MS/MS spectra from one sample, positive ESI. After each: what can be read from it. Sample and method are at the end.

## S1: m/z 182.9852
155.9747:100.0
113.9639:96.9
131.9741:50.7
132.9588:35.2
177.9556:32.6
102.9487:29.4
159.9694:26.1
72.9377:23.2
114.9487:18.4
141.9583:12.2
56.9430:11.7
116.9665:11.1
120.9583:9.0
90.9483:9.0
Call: Reads as inorganic or metal-containing ion. Confidence 0.80. RT 0.3 min.

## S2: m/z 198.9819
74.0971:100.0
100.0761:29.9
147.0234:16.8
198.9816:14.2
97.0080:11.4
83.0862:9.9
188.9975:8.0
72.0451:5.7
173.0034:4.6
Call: No confident match or formula. RT 0.6 min.

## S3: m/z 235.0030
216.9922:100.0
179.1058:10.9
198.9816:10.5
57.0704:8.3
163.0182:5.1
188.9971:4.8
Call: Losses from the precursor: H2O to 216.9922, 2 H2O to 198.9816. RT 0.6 min.

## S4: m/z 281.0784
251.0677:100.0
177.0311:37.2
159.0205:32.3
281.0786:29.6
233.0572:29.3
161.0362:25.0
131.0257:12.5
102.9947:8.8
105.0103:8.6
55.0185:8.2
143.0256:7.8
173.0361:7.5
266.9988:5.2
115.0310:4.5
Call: Probably not a sample metabolite as such: calcium adduct ion, CaC8H19NO7+. Confidence 0.56. RT 0.6 min.

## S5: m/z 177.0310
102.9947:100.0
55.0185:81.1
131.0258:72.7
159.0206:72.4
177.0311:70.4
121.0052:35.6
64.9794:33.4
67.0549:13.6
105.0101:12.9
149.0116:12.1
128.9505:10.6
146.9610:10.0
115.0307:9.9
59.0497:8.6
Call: Tentative composition C6H10O4P+. Possibly formed in the source. Confidence 0.87. RT 0.6 min.
Fragment ions: 55.0185 C3H3O+; 59.0497 C3H7O+; 67.0549 C5H7+; 121.0052 C3H6O3P+ loss of C3H4O; 159.0206 C6H8O3P+ loss of H2O; 177.0311 C6H10O4P+ precursor

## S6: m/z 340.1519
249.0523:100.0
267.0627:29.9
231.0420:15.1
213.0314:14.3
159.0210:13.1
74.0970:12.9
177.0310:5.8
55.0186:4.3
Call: By mass alone: 74.0970 C4H12N+. Ranked ion formulas (unconfirmed): C13H27NO7P+ (score 0.26, explains 45%). RT 0.6 min.

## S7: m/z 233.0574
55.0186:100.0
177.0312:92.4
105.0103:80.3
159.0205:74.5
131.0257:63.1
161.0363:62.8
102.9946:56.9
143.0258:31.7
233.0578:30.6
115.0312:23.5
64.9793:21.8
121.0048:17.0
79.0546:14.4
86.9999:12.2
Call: [M+H-H2O]+ of C9H15O6P; best candidate, uncertain: TCEP, O=C(O)CCP(CCC(=O)O)CCC(=O)O. Confidence 0.52. RT 0.7 min.
Fragment ions: 55.0186 C3H3O+; 79.0546 C6H7+; 121.0048 C3H6O3P+; 159.0205 C6H8O3P+ loss of C3H6O2; 161.0363 C6H10O3P+ loss of C3H4O2; 177.0312 C6H10O4P+ loss of C3H4O; 233.0578 C9H14O5P+ precursor
Chance of each structure for C9H15O6P [M+H-H2O]+: TCEP, O=C(O)CCP(CCC(=O)O)CCC(=O)O (0.52); O=CCCP(=O)(CCC(=O)O)CCC(=O)O (in silico) (0.03); none of these (0.45)

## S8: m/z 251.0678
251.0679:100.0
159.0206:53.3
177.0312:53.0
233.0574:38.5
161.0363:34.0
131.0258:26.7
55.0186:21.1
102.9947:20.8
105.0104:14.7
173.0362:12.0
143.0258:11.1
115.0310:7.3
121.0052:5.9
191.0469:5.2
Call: [M+H]+ of C9H15O6P; best candidate, uncertain: TCEP, O=C(O)CCP(CCC(=O)O)CCC(=O)O. Confidence 0.60. RT 0.7 min.
Fragment ions: 55.0186 C3H3O+; 121.0052 C3H6O3P+; 159.0206 C6H8O3P+ loss of C3H8O3; 161.0363 C6H10O3P+ loss of C3H6O3; 173.0362 C7H10O3P+ loss of C2H6O3; 177.0312 C6H10O4P+ loss of C3H6O2; 191.0469 C7H12O4P+ loss of C2H4O2; 233.0574 C9H14O5P+ loss of H2O; 251.0679 C9H16O6P+ precursor
Chance of each structure for C9H15O6P [M+H]+: TCEP, O=C(O)CCP(CCC(=O)O)CCC(=O)O (0.60); C=C(CP(CCC(=O)O)CCC(=O)O)OO (0.05); none of these (0.35)

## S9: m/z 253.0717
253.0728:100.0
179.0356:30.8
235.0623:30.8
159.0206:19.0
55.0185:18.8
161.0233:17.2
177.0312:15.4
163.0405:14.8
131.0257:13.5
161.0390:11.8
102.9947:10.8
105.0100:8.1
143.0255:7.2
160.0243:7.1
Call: Reads as metal adduct ion. Confidence 0.63. RT 0.7 min.

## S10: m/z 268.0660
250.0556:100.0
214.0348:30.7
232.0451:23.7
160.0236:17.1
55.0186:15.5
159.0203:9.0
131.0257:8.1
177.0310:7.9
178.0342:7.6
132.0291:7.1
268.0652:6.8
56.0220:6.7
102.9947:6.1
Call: Tentative composition C9H16O7P+. The selected precursor is its M+1 isotope peak. RT 0.7 min.

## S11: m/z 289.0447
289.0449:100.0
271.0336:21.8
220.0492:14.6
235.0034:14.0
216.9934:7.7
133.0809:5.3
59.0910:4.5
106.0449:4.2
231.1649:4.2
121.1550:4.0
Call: Tentative composition C9H15NaO7P+. This ion alone may not settle the call. RT 0.7 min.

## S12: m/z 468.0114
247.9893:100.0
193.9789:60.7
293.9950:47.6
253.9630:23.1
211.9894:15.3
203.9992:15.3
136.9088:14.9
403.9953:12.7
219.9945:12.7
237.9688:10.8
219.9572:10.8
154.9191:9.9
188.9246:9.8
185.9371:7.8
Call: Losses from the precursor: CH2O2 + H2O to 403.9953. Ranked ion formulas (unconfirmed): C13H15N3O12PS+ (score 0.10, explains 81%). RT 0.8 min.

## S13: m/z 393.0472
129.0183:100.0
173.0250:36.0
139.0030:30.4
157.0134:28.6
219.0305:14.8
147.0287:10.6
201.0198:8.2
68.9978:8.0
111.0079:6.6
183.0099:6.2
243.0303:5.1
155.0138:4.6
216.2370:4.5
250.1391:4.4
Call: By mass alone: 157.0134 C6H5O5+, 111.0079 C5H3O3+. RT 1.0 min.

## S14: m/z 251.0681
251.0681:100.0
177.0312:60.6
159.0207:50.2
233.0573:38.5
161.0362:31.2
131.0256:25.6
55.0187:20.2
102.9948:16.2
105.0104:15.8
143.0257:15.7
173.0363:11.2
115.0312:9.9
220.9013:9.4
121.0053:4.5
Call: [M+H]+ of C9H15O6P; best candidate, uncertain: TCEP, O=C(O)CCP(CCC(=O)O)CCC(=O)O. Confidence 0.60. RT 1.7 min.
Fragment ions: 55.0187 C3H3O+; 121.0053 C3H6O3P+; 159.0207 C6H8O3P+ loss of C3H8O3; 161.0362 C6H10O3P+ loss of C3H6O3; 173.0363 C7H10O3P+ loss of C2H6O3; 177.0312 C6H10O4P+ loss of C3H6O2; 233.0573 C9H14O5P+ loss of H2O; 251.0681 C9H16O6P+ precursor
Chance of each structure for C9H15O6P [M+H]+: TCEP, O=C(O)CCP(CCC(=O)O)CCC(=O)O (0.60); C=C(CP(CCC(=O)O)CCC(=O)O)OO (0.05); none of these (0.35)

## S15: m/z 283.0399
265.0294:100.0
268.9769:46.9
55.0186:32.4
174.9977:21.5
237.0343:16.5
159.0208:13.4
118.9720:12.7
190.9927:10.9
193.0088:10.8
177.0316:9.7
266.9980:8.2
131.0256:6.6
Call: Losses from the precursor: H2O to 265.0294, CH2O2 to 237.0343. By mass alone: 55.0186 C3H3O+. RT 2.0 min.

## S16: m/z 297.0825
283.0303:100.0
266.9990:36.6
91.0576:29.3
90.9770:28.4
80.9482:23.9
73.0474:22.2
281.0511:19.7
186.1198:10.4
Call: Probably not a sample metabolite as such: iron adduct ion, FeC10H25O4S+. Confidence 0.68. RT 10.2 min.

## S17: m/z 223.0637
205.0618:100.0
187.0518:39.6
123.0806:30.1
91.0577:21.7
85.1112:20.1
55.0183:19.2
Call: By mass alone: 55.0183 C3H3O+. RT 10.2 min.

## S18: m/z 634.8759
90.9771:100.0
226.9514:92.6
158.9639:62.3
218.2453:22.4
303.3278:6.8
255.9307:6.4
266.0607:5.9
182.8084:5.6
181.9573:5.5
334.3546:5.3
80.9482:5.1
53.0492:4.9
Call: Reads as inorganic or metal-containing ion. Confidence 0.80. RT 10.6 min.

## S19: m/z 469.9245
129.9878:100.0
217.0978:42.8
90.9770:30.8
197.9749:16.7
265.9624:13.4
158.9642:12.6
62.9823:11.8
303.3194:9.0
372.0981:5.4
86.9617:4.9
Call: Reads as inorganic or metal-containing ion. Confidence 0.80. RT 11.9 min.

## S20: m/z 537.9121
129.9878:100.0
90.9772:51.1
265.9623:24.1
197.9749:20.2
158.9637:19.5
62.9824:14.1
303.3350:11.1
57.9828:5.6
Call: Reads as inorganic or metal-containing ion. Confidence 0.80. RT 12.7 min.

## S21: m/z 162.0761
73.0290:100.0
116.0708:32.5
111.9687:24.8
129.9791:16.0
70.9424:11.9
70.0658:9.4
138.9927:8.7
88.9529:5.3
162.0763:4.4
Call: Tentative composition C6H12NO4+. This spectrum alone may not be enough to confirm it. Confidence 0.84. RT 14.0 min.
Fragment ions: 70.0658 C4H8N+ loss of C2H4O4; 73.0290 C3H5O2+ loss of C3H7NO2; 116.0708 C5H10NO2+ loss of CH2O2; 162.0763 C6H12NO4+ precursor

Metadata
MS platform: Q Exactive HF
Run type: blank
Project: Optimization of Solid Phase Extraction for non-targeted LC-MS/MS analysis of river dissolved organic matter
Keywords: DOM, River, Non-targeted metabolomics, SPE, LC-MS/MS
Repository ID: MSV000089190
